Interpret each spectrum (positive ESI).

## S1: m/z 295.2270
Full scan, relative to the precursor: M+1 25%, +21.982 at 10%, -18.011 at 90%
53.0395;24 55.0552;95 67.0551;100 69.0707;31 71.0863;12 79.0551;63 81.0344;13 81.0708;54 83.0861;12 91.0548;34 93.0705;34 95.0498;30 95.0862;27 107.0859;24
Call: Main product ions: 93.0705 C7H9+, 91.0548 C7H7+, 81.0708 C6H9+, 79.0551 C6H7+, 67.0551 C5H7+, 55.0552 C4H7+. Likely formula C18H30O3 ([M+H]+, ion C18H31O3+). Retention 5.8 min. Collision energy 60.

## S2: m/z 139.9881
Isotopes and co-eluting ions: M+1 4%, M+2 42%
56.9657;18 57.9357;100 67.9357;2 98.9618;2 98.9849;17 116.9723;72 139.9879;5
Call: Reads as inorganic or metal-containing ion. Retention 5.8 min. Collision energy 60.

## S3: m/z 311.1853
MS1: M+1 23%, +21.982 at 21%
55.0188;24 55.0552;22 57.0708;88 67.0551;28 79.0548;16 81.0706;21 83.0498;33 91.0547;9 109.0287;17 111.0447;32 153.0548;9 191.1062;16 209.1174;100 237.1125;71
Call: Likely formula C17H26O5 ([M+H]+, ion C17H27O5+). Retention 5.9 min. Collision energy 60.

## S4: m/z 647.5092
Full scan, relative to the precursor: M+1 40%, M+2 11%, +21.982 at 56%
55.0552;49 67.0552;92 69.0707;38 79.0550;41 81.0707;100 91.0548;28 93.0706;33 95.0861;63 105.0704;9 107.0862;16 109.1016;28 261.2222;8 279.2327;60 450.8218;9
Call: Low-mass fragments fit 109.1016 C8H13+, 107.0862 C8H11+, 95.0861 C7H11+, 93.0706 C7H9+, 91.0548 C7H7+, 81.0707 C6H9+, 79.0550 C6H7+, 69.0707 C5H9+. Often a marker: 91.0548 (benzyl or tropylium); isomers are possible. Retention 6.0 min. Collision energy 60.

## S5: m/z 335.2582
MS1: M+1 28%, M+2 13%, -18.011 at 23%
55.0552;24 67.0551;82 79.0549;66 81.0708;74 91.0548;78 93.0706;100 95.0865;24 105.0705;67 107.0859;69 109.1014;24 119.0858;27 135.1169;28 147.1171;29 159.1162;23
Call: Assigned ions: 93.0706 C7H9+, 67.0551 C5H7+. Tentatively the lipid MG 18:3 (C21H36O4, [M+H-H2O]+). Retention 6.0 min. Collision energy 60.

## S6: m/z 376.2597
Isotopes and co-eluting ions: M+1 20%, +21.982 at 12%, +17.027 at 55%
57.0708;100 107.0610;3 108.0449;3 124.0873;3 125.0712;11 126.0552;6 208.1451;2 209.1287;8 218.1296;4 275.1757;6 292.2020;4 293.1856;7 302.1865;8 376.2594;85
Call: Likely CC(C)(C)C(=O)Nc1cc(NC(=O)C(C)(C)C)cc(NC(=O)C(C)(C)C)c1 (C21H33N3O3, [M+H]+). Class: Benzene and substituted derivatives. Retention 6.0 min. Collision energy 60.
Ranked candidates for C21H33N3O3 [M+H]+: CC(C)(C)C(=O)Nc1cc(NC(=O)C(C)(C)C)cc(NC(=O)C(C)(C)C)c1 0.74; other 0.26

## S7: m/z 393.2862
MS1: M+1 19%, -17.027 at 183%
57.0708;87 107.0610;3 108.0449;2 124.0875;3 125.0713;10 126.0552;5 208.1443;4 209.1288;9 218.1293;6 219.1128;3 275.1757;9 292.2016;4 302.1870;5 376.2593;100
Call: Fragment formulas: 218.1293 C12H16N3O+, 209.1288 C11H17N2O2+, 125.0713 C6H9N2O+, 57.0708 C4H9+. Ion formula C21H37N4O3+; adduct and structure open. Retention 6.0 min. Collision energy 60.

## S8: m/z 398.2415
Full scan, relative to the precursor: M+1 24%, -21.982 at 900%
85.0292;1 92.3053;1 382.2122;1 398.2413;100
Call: Ion formula C21H33N3NaO3+; adduct and structure open. This ion alone may not settle the call. Retention 6.0 min. Collision energy 60.

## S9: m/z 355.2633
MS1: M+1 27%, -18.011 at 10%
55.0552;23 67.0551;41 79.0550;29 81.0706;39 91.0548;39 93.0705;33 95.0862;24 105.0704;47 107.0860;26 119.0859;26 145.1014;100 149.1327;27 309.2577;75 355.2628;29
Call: Assigned ions: 145.1014 C11H13+, 105.0704 C8H9+, 67.0551 C5H7+. [M+H-2H2O]+ of C24H38O4; best candidate, uncertain: 12-Ketolithocholic acid, CC(CCC(=O)O)C1CCC2C3CCC4CC(O)CCC4(C)C3CC(=O)C12C. Retention 6.0 min. Collision energy 60.
Ranked candidates for C24H38O4 [M+H-2H2O]+: 12-Ketolithocholic acid, CC(CCC(=O)O)C1CCC2C3CCC4CC(O)CCC4(C)C3CC(=O)C12C 0.67; other 0.33

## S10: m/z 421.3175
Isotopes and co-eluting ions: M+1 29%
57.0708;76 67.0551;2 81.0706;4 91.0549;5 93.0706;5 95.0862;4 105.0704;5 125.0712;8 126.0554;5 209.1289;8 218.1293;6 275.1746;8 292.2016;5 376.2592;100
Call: Best ion formula, uncertain: C23H41N4O3+. Retention 6.0 min. Collision energy 60.

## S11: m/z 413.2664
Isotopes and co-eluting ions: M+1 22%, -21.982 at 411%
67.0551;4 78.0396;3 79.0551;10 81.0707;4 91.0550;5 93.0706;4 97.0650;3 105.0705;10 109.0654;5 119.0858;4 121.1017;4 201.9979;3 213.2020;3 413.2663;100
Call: Best ion formula, uncertain: C24H38NaO4+. Retention 6.0 min. Collision energy 60.
Ranked candidates for C24H38O4 [M+Na]+: Apocholic acid, CC(CCC(=O)O)C1CCC2=C3CCC4CC(O)CCC4(C)C3CC(O)C21C 0.14; 3a,7k-chenodeoxy-cholic-acid, CC(CCC(=O)O)C1CCC2C3C(=O)CC4CC(O)CCC4(C)C3CCC12C 0.05; other 0.81

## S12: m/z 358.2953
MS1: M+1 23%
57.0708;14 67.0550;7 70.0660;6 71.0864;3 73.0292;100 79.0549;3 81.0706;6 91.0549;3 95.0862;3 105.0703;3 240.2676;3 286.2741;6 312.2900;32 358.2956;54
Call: Best ion formula, uncertain: C20H40NO4+. This ion alone may not settle the call. Retention 6.0 min. Collision energy 60.

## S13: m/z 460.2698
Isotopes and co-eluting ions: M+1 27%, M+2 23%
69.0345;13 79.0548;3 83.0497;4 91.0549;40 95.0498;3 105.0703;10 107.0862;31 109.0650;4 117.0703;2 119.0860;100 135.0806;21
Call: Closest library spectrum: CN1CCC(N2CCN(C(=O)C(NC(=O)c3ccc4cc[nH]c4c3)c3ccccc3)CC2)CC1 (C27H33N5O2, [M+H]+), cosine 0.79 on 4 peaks; too weak to name it. Formula candidates: C26H38NO6+ 0.68. Low-mass fragments fit 119.0860 C9H11+, 107.0862 C8H11+, 105.0703 C8H9+, 91.0549 C7H7+. Often a marker: 91.0549 (benzyl or tropylium); isomers are possible. Retention 6.1 min. Collision energy 60.

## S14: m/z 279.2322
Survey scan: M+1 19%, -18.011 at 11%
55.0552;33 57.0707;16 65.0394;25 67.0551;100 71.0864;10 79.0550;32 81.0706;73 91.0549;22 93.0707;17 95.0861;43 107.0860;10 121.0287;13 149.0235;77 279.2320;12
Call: Tentatively the lipid FA 18:2;O (C18H32O3, [M+H-H2O]+). Retention 6.2 min. Collision energy 60.

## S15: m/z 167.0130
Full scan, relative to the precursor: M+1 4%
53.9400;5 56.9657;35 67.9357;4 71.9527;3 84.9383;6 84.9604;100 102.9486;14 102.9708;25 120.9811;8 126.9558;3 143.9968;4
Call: Reads as calcium adduct ion (CaC5H7N2O2+). Retention 6.2 min. Collision energy 60.

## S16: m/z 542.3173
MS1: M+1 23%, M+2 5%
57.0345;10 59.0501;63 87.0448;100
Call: Best ion formula, uncertain: C24H48NO12+. Retention 6.3 min. Collision energy 60.

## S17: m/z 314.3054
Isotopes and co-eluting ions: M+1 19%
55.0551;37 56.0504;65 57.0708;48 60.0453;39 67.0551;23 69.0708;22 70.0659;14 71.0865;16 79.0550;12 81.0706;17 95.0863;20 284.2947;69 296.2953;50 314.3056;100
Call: Main product ions: 69.0708 C5H9+, 67.0551 C5H7+, 60.0453 C2H6NO+, 57.0708 C4H9+, 56.0504 C3H6N+, 55.0551 C4H7+. Ion formula C19H40NO2+; adduct and structure open. Retention 6.4 min. Collision energy 60.
Ranked candidates for C19H39NO2 [M+H]+: 2-amino-1-hydroxynonadecan-3-one, CCCCCCCCCCCCCCCCC(=O)C(N)CO 0.10; other 0.90

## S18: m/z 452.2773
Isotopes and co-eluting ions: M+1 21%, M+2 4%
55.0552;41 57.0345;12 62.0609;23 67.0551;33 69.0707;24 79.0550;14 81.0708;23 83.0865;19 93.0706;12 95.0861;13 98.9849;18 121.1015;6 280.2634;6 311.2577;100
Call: Ion formula C21H43NO7P+; adduct and structure open. Retention 6.4 min. Collision energy 60.

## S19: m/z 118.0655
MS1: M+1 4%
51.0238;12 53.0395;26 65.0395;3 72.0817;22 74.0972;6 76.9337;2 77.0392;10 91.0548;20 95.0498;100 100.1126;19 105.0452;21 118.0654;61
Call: Ion formula C8H8N+; adduct and structure open. Much of the strong signal is not assigned to this ion. Retention 6.4 min. Collision energy 60.

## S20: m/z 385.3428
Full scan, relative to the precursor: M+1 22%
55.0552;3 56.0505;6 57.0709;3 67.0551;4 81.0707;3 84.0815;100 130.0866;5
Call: Likely formula C22H44N2O3 ([M+H]+, ion C22H45N2O3+). Retention 6.4 min. Collision energy 60.
Ranked candidates for C22H44N2O3 [M+H]+: 2-amino-6-(hexadecanoylamino)hexanoic acid, CCCCCCCCCCCCCCCC(=O)NCCCCC(N)C(=O)O 0.18; Lys-C16:0, CCCCCCCCCCCCCCCC(=O)NC(CCCCN)C(=O)O 0.12; other 0.70

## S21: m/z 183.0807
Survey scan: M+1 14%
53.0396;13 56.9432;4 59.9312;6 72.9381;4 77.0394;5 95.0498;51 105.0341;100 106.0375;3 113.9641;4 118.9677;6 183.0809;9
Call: Likely Benzophenone, O=C(c1ccccc1)c1ccccc1 (C13H10O, [M+H]+). Retention 6.5 min. Collision energy 60.
Ranked candidates for C13H10O [M+H]+: Benzophenone, O=C(c1ccccc1)c1ccccc1 0.89; other 0.11

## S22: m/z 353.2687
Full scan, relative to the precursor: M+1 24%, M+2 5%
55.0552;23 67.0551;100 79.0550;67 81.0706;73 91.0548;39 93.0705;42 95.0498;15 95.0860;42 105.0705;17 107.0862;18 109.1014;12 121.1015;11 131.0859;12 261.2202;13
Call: Peaks explained: 95.0860 C7H11+, 93.0705 C7H9+, 91.0548 C7H7+, 81.0706 C6H9+, 79.0550 C6H7+, 67.0551 C5H7+. Probably MG 18:3, C21H36O4, as [M+H]+. Retention 6.6 min. Collision energy 60.

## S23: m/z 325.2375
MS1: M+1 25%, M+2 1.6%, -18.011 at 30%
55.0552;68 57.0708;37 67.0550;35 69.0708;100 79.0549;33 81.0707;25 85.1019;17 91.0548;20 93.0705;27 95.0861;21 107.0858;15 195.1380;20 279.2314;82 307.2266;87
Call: Peaks explained: 69.0708 C5H9+, 57.0708 C4H9+, 55.0552 C4H7+. Likely formula C19H32O4 ([M+H]+, ion C19H33O4+). Retention 6.6 min. Collision energy 60.

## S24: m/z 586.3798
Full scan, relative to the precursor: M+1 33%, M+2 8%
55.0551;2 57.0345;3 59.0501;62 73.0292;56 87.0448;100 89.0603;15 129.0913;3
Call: Best ion formula, uncertain: C27H56NO12+. The call may need more than this one scan. Retention 6.6 min. Collision energy 60.

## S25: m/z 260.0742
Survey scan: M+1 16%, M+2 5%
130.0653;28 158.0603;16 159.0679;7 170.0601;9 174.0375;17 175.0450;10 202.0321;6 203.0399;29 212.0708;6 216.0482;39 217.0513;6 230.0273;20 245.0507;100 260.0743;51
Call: Peaks explained: 216.0482 C12H10NOS+, 130.0653 C9H8N+. Likely formula C14H13NO2S ([M+H]+, ion C14H14NO2S+). Retention 6.6 min. Collision energy 60.

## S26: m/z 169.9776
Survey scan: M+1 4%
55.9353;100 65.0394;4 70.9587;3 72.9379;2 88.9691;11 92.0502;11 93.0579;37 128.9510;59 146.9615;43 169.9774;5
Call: Reads as inorganic or metal-containing ion. Retention 6.7 min. Collision energy 60.

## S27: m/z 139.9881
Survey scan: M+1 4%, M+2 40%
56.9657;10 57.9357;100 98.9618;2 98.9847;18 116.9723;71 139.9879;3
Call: Reads as inorganic or metal-containing ion. Retention 6.7 min. Collision energy 60.

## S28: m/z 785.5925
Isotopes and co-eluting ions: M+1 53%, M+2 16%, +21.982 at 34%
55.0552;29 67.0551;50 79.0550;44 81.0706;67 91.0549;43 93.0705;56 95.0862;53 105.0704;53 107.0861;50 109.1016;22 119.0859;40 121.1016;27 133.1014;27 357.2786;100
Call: Assigned ions: 105.0704 C8H9+, 95.0862 C7H11+, 93.0705 C7H9+, 81.0706 C6H9+. Ion formula C48H81O8+; adduct and structure open. Class: Steroids and steroid derivatives. Retention 6.7 min. Collision energy 60.
Ranked candidates for C24H40O4 [2M+H]+: Deoxycholic acid, CC(CCC(=O)O)C1CCC2C3CCC4CC(O)CCC4(C)C3CC(O)C12C 0.30; ChenoDeoxyCholic acid, CC(CCC(=O)O)C1CCC2C3C(O)CC4CC(O)CCC4(C)C3CCC12C 0.04; other 0.66

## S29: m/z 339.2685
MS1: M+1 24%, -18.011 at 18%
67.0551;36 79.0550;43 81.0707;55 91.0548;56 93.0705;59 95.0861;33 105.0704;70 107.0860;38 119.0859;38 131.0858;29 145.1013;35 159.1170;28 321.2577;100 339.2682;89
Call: Main product ions: 105.0704 C8H9+, 93.0705 C7H9+. Ion formula C24H35O+; adduct and structure open. Retention 6.8 min. Collision energy 60.

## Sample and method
Organism: Rattus norvegicus
MS platform: Thermo Q Exactive Orbitrap
Preparation in this study: Feces (100 mg) extracted with 75% methanol, sonicated, centrifuged and filtered; reversed-phase UPLC HSS T3 column, Thermo Q Exactive Orbitrap.
Health: healthy control
Material: feces
Treatment: normal saline (control)
Run details: sample source: normal saline; duration: 2 weeks
Study: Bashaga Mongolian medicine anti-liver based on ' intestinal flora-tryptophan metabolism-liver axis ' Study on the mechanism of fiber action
